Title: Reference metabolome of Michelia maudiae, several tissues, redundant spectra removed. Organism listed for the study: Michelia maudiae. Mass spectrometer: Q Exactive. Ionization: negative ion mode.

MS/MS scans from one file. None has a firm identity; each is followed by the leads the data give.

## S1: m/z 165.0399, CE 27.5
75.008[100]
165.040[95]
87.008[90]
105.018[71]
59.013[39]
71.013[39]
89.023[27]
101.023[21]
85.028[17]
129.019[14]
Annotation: Tentative composition C5H9O6-. This spectrum alone may not be enough to confirm it.

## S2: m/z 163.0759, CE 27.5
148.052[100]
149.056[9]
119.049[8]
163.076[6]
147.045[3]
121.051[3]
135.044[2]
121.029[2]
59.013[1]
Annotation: Likely formula C10H12O2 ([M-H]-, ion C10H11O2-). Likely class: Phenols.
Possible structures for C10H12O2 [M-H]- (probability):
0.24 Isoeugenol, CC=Cc1ccc(O)c(OC)c1
0.11 Chavibetol, C=CCc1ccc(OC)c(O)c1
0.04 o-Eugenol, C=CCc1cccc(OC)c1O
0.61 not listed
Peak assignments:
119.049 C8H7O- (C2H4O lost)
148.052 C9H8O2-•
163.076 precursor

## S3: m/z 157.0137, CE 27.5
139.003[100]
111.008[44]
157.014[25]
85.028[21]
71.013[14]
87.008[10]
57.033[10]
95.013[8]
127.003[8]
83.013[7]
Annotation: Neutral losses: H2O to 139.003, CH2O2 to 111.008, C3H2O3 to 71.013. No confident formula. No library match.

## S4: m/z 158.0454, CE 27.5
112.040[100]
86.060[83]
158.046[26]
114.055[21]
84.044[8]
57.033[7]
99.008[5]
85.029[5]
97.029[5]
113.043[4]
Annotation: Neutral losses: CO2 to 114.055, CH2O2 to 112.040. No confident formula. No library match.

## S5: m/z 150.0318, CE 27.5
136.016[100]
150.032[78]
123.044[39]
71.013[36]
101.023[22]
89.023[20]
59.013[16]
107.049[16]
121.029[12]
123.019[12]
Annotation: Likely formula C6H5N3O2 ([M-H]-, ion C6H4N3O2-).
Peak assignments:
121.029 C5H3N3O-•
123.019 C5H3N2O2- (HCN lost)
150.032 precursor

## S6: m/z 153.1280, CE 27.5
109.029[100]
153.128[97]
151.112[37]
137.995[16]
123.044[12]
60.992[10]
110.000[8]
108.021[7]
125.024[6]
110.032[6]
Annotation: Likely formula C10H18O ([M-H]-, ion C10H17O-).

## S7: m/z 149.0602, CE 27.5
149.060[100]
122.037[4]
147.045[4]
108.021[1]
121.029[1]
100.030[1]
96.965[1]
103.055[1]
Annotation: Neutral losses: C2H4 to 121.029, CH2O2 to 103.055. Low-mass fragments fit 108.021 C4H2N3O-, 103.055 C8H7-. No confident formula. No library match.

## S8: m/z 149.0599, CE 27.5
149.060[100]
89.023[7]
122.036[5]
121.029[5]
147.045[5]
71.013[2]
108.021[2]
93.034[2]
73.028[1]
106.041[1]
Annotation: Neutral losses: C2H4 to 121.029, C6H6 to 71.013. Low-mass fragments fit 122.036 C5H4N3O-, 108.021 C4H2N3O-, 106.041 C5H4N3-. No confident formula. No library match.

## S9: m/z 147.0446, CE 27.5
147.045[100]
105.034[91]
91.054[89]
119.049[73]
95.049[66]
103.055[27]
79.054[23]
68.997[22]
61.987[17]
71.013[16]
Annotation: Neutral losses: CO to 119.049, C2H2O to 105.034, CO2 to 103.055, C6H6 to 68.997. No confident formula. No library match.

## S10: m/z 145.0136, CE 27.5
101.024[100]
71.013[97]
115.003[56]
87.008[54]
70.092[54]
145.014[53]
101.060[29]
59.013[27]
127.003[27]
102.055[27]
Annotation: Tentative composition C5H5O5-. This spectrum alone may not be enough to confirm it.

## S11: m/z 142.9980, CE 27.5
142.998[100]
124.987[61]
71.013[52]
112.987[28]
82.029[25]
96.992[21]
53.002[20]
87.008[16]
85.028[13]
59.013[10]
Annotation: Tentative composition C5H3O5-. This spectrum alone may not be enough to confirm it.

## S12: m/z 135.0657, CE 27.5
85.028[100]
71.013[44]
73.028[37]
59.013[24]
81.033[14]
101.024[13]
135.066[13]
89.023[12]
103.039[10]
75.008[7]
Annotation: Neutral losses: CH4O to 103.039, C2H6O to 89.023, 3 H2O to 81.033. No confident formula. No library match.

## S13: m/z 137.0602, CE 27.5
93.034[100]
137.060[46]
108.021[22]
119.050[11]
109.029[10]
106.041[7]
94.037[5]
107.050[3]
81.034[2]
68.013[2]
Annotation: Tentative composition C8H9O2-. This spectrum alone may not be enough to confirm it.

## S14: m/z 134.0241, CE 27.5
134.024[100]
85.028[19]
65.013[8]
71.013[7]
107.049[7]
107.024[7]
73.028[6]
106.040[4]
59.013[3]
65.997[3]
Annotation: No confident formula. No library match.

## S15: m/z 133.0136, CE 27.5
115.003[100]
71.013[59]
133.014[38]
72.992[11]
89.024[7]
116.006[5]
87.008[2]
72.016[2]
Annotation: Neutral losses: H2O to 115.003, C2H4O2 to 72.992. No confident formula. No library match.
